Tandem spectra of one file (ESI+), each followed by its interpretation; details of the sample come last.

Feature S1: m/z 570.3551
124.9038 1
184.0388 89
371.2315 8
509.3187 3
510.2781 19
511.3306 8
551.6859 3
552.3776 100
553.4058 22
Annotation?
Ion formula probably C30H53NO7P+. This scan alone may not settle the call. Some main peaks are unassigned, so the spectrum may be mixed. tR 427 s.

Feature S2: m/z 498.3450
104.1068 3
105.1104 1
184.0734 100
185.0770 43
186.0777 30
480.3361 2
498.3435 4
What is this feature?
Ion formula probably C24H51NO7P+. What was isolated is the M+2 isotope of that ion. Estimated probability 0.87. tR 435 s.

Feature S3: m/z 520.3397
104.1069 32 C5H14NO+
146.9819 37
147.9852 5
148.9861 8
184.0734 100 C5H15NO4P+
258.1110 2
313.2740 7 C19H37O3+
314.2775 10
315.2802 17
337.2760 2
460.2521 11
461.2546 37
502.3296 6 C26H49NO6P+ (H2O lost)
520.3351 21 C26H51NO7P+ precursor
Which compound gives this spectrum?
Tentatively the lipid LPC 18:2 (C26H50NO7P, [M+H]+). Estimated probability 0.58. tR 437 s.

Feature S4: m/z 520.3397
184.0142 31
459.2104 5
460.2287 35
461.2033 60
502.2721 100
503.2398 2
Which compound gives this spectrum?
Composition C26H51NO7P+; not identified further. This scan alone may not settle the call. Some main peaks are unassigned, so the spectrum may be mixed. tR 437 s.

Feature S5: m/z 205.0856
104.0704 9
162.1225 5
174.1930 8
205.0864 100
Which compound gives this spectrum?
Ion formula probably C12H13O3+. tR 440 s.

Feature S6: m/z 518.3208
104.1068 9 C5H14NO+
146.9818 89 C2H5NaO4P+
313.2737 60 C19H37O3+
335.2558 3
459.2483 100 C21H41NaO7P+ (C3H9N lost)
518.3222 20 C24H50NNaO7P+ precursor
Which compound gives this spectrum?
Tentatively the lipid LPC 16:0 (C24H50NO7P, [M+Na]+). Estimated probability 0.64. tR 442 s.

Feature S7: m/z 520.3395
104.1068 44 C5H14NO+
146.9818 2
184.0733 100 C5H15NO4P+
258.1102 2
337.2744 2
460.2523 3
461.2547 9
502.3296 12 C26H49NO6P+ (H2O lost)
520.3395 42 C26H51NO7P+ precursor
What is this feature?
Ion C26H51NO7P+, likely [M+H]+ of C26H50NO7P; structure open. Estimated probability 0.96. tR 445 s.

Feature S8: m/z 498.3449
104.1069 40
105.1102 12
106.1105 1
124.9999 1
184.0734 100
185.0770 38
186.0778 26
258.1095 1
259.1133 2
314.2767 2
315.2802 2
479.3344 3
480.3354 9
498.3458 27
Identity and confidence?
Ion formula probably C24H51NO7P+. What was isolated is the M+2 isotope of that ion. Estimated probability 0.85. tR 448 s.

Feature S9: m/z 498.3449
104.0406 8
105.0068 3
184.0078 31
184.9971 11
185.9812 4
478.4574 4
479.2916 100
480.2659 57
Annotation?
Ion formula probably C24H51NO7P+. What was isolated is the M+2 isotope of that ion. tR 448 s.

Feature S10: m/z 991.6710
419.2827 1
478.3687 35 C32H48NO2+
479.3330 7
496.3987 100 C29H54NO5+
497.1268 32
498.1309 2
510.3109 13 C24H50NO6P2+
511.3011 3
599.3727 42
600.2987 10
932.5286 2
Annotation?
Ion formula probably C48H101N2O14P2+. Estimated probability 0.50. tR 449 s.

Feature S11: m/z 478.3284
95.0855 1
125.0000 6 C2H6O4P+
163.0159 10 C5H8O4P+
166.0631 1
181.0265 4 C5H10O5P+
184.0738 2 C5H15NO4P+
239.2376 1 C16H31O+
283.2639 1 C18H35O2+
419.2567 23 C21H40O6P+ (C3H9N lost)
420.2603 6
478.3301 100 C24H49NO6P+ precursor
Which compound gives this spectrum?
Likely the lipid LPC O-16:2 (C24H48NO6P, [M+H]+). Estimated probability 0.74. tR 449 s.

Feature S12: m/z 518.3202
104.1069 42 C5H14NO+
146.9819 7 C2H5NaO4P+
313.2739 4 C19H37O3+
415.2228 1
459.2484 100 C21H41NaO7P+ (C3H9N lost)
518.3223 10 C24H50NNaO7P+ precursor
Which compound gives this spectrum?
Likely the lipid LPC 16:0 (C24H50NO7P, [M+Na]+). Estimated probability 0.73. tR 451 s.

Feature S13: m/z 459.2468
109.1010 1
146.9818 39 C2H5NaO4P+
176.9925 1
239.2380 1
257.2475 1
313.2735 32 C19H37O3+
335.2563 1
415.2219 5 C19H37NaO6P+ (C2H4O lost)
459.2480 100 C21H41NaO7P+ precursor
Annotation?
[M+Na]+ of C21H41O7P; a weak lead is C=COP(=O)(O)OCC(O)COC(=O)CCCCCCCCCCCCCCC or something close to it. Class: Glycerophospholipids. Estimated probability 0.51. tR 456 s.
Chance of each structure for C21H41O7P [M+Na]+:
C=COP(=O)(O)OCC(O)COC(=O)CCCCCCCCCCCCCCC 0.25
CCCCCCCCCCCCCCCC(=O)OCC(O)COP1(=O)OCCO1 (in silico) 0.10
not listed 0.65

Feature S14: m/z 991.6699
478.3041 19 C20H50NO7P2+
496.2900 100
510.3204 6
599.3496 26
932.5891 1
Annotation?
Composition C48H101N2O14P2+; not identified further. This scan alone may not settle the call. Estimated probability 0.96. tR 458 s.

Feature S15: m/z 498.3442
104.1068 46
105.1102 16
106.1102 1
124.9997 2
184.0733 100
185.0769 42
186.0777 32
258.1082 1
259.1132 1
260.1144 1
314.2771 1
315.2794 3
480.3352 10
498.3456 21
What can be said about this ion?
Ion formula probably C24H51NO7P+. What was isolated is the M+2 isotope of that ion. Estimated probability 0.63. tR 458 s.

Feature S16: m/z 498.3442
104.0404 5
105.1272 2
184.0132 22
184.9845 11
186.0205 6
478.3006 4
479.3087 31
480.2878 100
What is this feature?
Ion formula probably C27H48NO7+. This scan alone may not settle the call. Some main peaks are unassigned, so the spectrum may be mixed. tR 458 s.

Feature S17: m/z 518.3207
104.1068 43 C5H14NO+
146.9818 7 C2H5NaO4P+
313.2738 4 C19H37O3+
415.2216 1
459.2481 100 C21H41NaO7P+ (C3H9N lost)
518.3218 10 C24H50NNaO7P+ precursor
What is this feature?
Likely the lipid LPC 16:0 (C24H50NO7P, [M+Na]+). Estimated probability 0.73. tR 460 s.

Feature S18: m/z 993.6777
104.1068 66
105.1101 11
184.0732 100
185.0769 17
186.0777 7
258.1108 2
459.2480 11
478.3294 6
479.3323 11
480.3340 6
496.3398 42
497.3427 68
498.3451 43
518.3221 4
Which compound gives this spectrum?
Ion formula probably C48H101N2O14P2+. What was isolated is the M+2 isotope of that ion. Estimated probability 0.70. tR 461 s.

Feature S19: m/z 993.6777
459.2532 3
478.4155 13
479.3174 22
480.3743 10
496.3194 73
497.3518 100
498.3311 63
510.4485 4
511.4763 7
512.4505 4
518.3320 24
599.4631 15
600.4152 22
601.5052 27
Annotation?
Ion formula probably C48H101N2O14P2+. What was isolated is the M+2 isotope of that ion. Estimated probability 0.63. tR 461 s.

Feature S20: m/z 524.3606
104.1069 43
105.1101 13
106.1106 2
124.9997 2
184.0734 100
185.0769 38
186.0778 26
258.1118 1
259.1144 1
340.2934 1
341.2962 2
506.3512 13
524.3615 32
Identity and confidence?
Composition C26H53NO7P+; not identified further. What was isolated is the M+2 isotope of that ion. Estimated probability 0.93. tR 464 s.

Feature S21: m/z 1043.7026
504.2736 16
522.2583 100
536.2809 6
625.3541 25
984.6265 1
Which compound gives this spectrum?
Composition C52H105N2O14P2+; not identified further. This scan alone may not settle the call. Some main peaks are unassigned, so the spectrum may be mixed. tR 467 s.

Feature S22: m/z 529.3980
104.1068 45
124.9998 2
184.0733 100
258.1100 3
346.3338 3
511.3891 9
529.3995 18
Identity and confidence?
Formula candidates: C32H53N2O4+ 0.75; C25H58N2O7P+ 0.14. If right, neutral C32H52N2O4, [M+H]+. Assuming C32H53N2O4+: fragments: 511.3891 C32H51N2O3+, 104.1068 C5H14NO+. tR 474 s.

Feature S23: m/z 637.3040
147.1168 1
239.0471 1
295.1100 1
337.0241 6 C11H15O8P2+
393.0867 16 C15H23O8P2+
469.1187 3
525.1804 34 C25H35O8P2+
581.2433 100 C29H43O8P2+ (C4H8 lost)
637.3065 15 C33H51O8P2+ precursor
Best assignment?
Ion formula probably C33H51O8P2+. This ion alone may not settle the call. Estimated probability 0.71. tR 477 s.

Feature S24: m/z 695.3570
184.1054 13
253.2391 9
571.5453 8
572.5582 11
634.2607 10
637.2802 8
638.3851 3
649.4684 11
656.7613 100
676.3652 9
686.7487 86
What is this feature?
Ion formula probably C35H57N2O8P2+. This ion alone may not settle the call. Some main peaks are unassigned, so the spectrum may be mixed. tR 478 s.

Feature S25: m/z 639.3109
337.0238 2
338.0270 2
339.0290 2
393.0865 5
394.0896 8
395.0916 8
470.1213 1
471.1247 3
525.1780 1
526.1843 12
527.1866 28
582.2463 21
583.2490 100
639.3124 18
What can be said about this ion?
Mass differences fit C4H8 to 583.2490. Formula candidates: C31H47N2O12+ 0.16. tR 482 s.

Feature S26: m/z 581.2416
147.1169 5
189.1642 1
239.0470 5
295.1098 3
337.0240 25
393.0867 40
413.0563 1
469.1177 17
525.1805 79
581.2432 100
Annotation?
Mass differences fit C4H8 to 525.1805. Low-mass fragments fit 147.1169 C11H15+. Formula candidates: C29H43O8P2+ 0.20. tR 485 s.

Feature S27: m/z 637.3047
147.1170 1
239.0469 1
337.0239 6 C11H15O8P2+
393.0865 16 C15H23O8P2+
469.1174 4
525.1803 34 C25H35O8P2+
581.2432 100 C29H43O8P2+ (C4H8 lost)
637.3063 15 C33H51O8P2+ precursor
Best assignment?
Ion formula probably C33H51O8P2+. This ion alone may not settle the call. Estimated probability 0.72. tR 486 s.

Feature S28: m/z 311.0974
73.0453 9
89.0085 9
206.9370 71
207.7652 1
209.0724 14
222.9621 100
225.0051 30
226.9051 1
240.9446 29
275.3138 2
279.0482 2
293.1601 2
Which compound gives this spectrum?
Likely siloxane background ion. This scan alone may not settle the call. Estimated probability 0.93. tR 492 s.

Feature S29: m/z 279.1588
95.0852 2
100.9318 1
109.1017 2
149.0233 100 C8H5O3+
221.1538 1
229.9240 3
279.1548 2
Best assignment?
Ion C16H23O4+, likely [M+H]+ of C16H22O4; structure open. Class: Benzene and substituted derivatives. Estimated probability 0.92. tR 495 s.
Chance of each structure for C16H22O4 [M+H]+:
Dibutyl phthalate, CCCCOC(=O)c1ccccc1C(=O)OCCCC 0.30
Diisobutyl phthalate, CC(C)COC(=O)c1ccccc1C(=O)OCC(C)C 0.08
MEHP, CCCCC(CC)COC(=O)c1ccccc1C(=O)O 0.05
Octyl hydrogen phthalate, CCCCCCCCOC(=O)c1ccccc1C(=O)O 0.05
not listed 0.52

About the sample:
Organism: Homo sapiens
Mass spectrometer: LTQ Velos ETD
Material: blood plasma
Method: LC-MS/MS lipidomics positive mode
Clinical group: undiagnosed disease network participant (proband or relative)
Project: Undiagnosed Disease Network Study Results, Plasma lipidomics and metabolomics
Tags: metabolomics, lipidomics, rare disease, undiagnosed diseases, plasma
